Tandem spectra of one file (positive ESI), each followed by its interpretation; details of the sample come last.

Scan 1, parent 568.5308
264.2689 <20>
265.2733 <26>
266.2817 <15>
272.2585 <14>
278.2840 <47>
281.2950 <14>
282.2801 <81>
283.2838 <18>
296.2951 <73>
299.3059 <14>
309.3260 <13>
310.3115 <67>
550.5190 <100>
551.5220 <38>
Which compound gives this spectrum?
Likely the lipid Cer 35:1;O3 (C35H69NO4, [M+H]+). Estimated probability 0.86. It comes off at 9.7 min.
Peaks: 264.2689 C18H34N+ | 272.2585 C16H34NO2+ | 278.2840 C19H36N+ | 282.2801 C18H36NO+ | 296.2951 C19H38NO+ | 310.3115 C20H40NO+ | 550.5190 C35H68NO3+ loss of H2O

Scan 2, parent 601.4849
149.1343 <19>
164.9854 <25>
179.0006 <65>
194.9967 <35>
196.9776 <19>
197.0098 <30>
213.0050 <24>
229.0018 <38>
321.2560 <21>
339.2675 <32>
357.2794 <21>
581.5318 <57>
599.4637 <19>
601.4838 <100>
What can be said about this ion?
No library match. No formula scored well. It comes off at 9.1 min.

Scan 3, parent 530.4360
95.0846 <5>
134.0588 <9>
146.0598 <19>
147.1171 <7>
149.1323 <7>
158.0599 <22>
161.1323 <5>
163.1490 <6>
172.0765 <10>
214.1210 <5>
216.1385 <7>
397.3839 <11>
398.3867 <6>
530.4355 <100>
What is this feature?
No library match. Formula candidates: C37H56NO+ 0.49. Small ions: 163.1490 C12H19+, 161.1323 C12H17+, 149.1323 C11H17+, 147.1171 C11H15+. It comes off at 9.8 min.

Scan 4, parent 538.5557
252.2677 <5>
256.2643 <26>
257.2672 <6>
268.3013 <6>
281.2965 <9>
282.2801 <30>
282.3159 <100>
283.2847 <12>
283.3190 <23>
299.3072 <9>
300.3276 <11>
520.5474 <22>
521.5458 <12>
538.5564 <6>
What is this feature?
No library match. Formula candidates: C35H72NO2+ 0.95. If right, neutral C35H71NO2, [M+H]+. Assuming C35H72NO2+: peaks explained: 520.5474 C35H70NO+, 300.3276 C19H42NO+, 282.3159 C19H40N+, 282.2801 C18H36NO+, 268.3013 C18H38N+, 256.2643 C16H34NO+. It comes off at 9.5 min.

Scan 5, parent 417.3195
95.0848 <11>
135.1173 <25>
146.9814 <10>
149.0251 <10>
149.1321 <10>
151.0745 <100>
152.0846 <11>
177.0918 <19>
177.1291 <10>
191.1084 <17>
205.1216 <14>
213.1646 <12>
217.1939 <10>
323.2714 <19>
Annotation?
Best ion formula, uncertain: C26H42NO3+. The selected precursor is its M+1 isotope peak. It comes off at 8.4 min.

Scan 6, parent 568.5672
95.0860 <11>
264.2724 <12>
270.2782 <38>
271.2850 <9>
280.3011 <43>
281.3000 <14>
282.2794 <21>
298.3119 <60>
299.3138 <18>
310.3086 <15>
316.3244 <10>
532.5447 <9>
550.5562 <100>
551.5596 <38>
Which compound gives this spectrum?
Likely the lipid Cer 36:0;O2 (C36H73NO3, [M+H]+). Estimated probability 0.71. It comes off at 8.8 min.
Peaks: 95.0860 C7H11+ | 280.3011 C19H38N+ | 282.2794 C18H36NO+ | 298.3119 C19H40NO+ | 532.5447 C36H70NO+ loss of 2 H2O | 550.5562 C36H72NO2+ loss of H2O

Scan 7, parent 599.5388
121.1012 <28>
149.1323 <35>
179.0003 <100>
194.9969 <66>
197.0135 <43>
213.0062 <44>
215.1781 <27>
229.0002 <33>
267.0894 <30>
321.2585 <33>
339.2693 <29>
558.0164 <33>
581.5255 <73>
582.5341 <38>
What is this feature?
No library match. No formula scored well. Small ions: 149.1323 C11H17+, 121.1012 C9H13+. It comes off at 9.1 min.

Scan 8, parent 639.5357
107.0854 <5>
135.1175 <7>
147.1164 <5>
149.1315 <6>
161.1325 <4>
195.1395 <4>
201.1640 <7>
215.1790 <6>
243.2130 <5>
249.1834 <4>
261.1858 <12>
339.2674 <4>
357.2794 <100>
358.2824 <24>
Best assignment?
Best ion formula, uncertain: C42H71O4+. Class: Steroids and steroid derivatives. Estimated probability 0.90. It comes off at 9.8 min.
Peaks: 107.0854 C8H11+ | 135.1175 C10H15+ | 147.1164 C11H15+ | 161.1325 C12H17+ | 201.1640 C15H21+ | 215.1790 C16H23+ | 261.1858 C17H25O2+ | 339.2674 C24H35O+ | 357.2794 C24H37O2+
